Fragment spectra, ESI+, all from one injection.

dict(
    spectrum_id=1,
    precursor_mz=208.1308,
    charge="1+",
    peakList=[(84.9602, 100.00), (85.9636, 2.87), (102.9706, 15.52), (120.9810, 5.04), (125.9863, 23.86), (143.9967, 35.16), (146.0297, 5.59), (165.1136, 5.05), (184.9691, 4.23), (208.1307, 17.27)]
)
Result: Composition C10H19NNaO2+; not identified further. Another ion of the same compound would help confirm this. Much of the strong signal is not assigned to this ion. Retention 3.1 min.

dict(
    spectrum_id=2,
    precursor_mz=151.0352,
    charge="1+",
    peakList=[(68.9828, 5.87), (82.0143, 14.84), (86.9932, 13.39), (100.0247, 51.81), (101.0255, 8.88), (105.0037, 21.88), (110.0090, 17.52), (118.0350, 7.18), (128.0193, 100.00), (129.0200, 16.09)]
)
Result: Probably not a sample metabolite as such: magnesium adduct ion, MgC5H7N2O2+. Retention 3.1 min.

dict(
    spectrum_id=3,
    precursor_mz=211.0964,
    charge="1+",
    peakList=[(80.9485, 6.02), (88.0762, 5.22), (96.0812, 8.27), (105.0339, 58.74, "C7H5O+"), (126.1279, 5.45), (141.1386, 17.41), (149.0597, 100.00, "C9H9O2+ (C2H6O2 lost)"), (150.0630, 8.65), (167.1542, 7.04), (194.1150, 7.08)]
)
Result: C11H15O4+; most likely C11H14O4 as [M+H]+. No structure assigned. This scan alone may not settle the call. Retention 3.2 min.
Candidates for C11H14O4 [M+H]+, with the chance of each: 2-(2-Hydroxyethoxy)ethyl benzoate, O=C(OCCOCCO)c1ccccc1: 34% | 2-(methoxymethoxy)ethyl benzoate, COCOCCOC(=O)c1ccccc1: 21% | something else: 45%

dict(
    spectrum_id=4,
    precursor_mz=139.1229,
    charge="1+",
    peakList=[(56.9656, 12.92), (70.0658, 10.27, "C4H8N+ (C4H7N lost)"), (72.9378, 5.69), (74.0971, 41.36, "C4H12N+ (C4H3N lost)"), (97.0765, 6.19, "C5H9N2+ (C3H6 lost)"), (98.0969, 10.72, "C6H12N+ (C2H3N lost)"), (111.9686, 11.94), (113.9638, 12.25), (116.9721, 11.92), (139.1229, 100.00, "C8H15N2+ (precursor)")]
)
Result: Tentative composition C8H15N2+. This spectrum alone may not be enough to confirm it. Retention 3.2 min.

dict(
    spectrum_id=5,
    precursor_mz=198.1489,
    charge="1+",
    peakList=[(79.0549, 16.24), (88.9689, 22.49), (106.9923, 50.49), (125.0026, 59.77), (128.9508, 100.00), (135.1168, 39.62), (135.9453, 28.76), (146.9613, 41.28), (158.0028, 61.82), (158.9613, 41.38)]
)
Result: Tentative composition C11H20NO2+. This scan alone may not settle the call. Much of the strong signal is not assigned to this ion. Retention 3.2 min.

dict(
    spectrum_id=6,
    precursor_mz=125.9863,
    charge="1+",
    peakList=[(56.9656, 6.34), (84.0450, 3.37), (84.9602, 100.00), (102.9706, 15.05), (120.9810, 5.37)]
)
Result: Probably not a sample metabolite as such: calcium adduct ion, CaC3H4NO2+. Retention 3.2 min.

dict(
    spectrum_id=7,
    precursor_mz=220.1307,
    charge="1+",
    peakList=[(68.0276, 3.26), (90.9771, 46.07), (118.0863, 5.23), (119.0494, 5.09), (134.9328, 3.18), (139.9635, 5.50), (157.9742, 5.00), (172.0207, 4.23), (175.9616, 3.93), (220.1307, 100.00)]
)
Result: Likely inorganic or metal-containing ion. This scan alone may not settle the call. Retention 3.2 min.

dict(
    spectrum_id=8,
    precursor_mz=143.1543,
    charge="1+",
    peakList=[(70.0133, 14.53), (72.0814, 23.88, "C4H10N+ (C4H9N lost)"), (79.0185, 54.39), (84.9602, 47.53), (88.0237, 21.69), (100.1125, 64.65, "C6H14N+ (C2H5N lost)"), (114.1154, 100.00), (120.0238, 19.21), (121.9663, 13.28), (143.1543, 14.79, "C8H19N2+ (precursor)")]
)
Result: C8H19N2+; most likely C8H18N2 as [M+H]+. No structure assigned. Retention 3.2 min.

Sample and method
MS platform: Q Exactive
Study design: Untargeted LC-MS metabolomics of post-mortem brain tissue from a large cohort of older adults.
Run details: run type: blank
Project: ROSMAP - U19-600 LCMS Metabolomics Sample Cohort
